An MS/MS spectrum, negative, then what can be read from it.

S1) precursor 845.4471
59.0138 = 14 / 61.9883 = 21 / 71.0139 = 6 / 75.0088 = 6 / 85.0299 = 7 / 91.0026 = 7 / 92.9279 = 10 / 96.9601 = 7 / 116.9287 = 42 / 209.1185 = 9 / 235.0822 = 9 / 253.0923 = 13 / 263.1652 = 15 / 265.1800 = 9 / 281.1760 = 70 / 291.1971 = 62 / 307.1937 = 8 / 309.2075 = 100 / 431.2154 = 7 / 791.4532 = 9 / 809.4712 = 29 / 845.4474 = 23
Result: Losses from the precursor: HCl to 809.4712. Fragments with one fitting formula: 85.0299 C4H5O2-, 75.0088 C2H3O3-, 71.0139 C3H3O2-, 59.0138 C2H3O2-. Collision energy 27.5.

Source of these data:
Source given for the study: Aconitum carmichaelii
MS platform: Q Exactive
Dataset: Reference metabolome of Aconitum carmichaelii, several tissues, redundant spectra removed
